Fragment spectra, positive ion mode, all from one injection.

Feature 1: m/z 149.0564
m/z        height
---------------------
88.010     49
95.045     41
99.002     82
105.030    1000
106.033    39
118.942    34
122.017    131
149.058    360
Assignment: Ion C7H10NaO2+, likely [M+Na]+ of C7H10O2; structure open. A better scan would help confirm this. (p = 0.73). Observed at 0.0 min.
Peak formulas, by exact mass: 149.058 precursor | 105.030 C5H6NaO+ (loss of C2H4O) | 95.045 C4H8NaO+ (loss of C3H2O)

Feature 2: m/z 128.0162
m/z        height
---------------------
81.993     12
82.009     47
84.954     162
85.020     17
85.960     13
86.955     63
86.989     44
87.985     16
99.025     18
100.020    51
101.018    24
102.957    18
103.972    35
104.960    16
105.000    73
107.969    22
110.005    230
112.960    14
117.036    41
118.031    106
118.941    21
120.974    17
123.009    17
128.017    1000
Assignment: Tentatively Pyrithione, On1ccccc1=S (C5H5NOS, [M+H]+). Observed at 0.2 min.

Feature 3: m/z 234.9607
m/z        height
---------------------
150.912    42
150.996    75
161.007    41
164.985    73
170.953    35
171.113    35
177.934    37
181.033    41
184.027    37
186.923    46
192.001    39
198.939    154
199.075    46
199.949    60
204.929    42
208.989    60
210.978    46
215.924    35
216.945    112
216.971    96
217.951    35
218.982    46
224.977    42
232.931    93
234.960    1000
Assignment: Best ion formula, uncertain: C7H8BrO4+. A better scan would help confirm this. Observed at 0.2 min.

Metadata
Organism or sample type: Homo sapiens
MS platform: maXis
Material: skin
Clinical group: healthy
Study: DrugMetabolism
MassIVE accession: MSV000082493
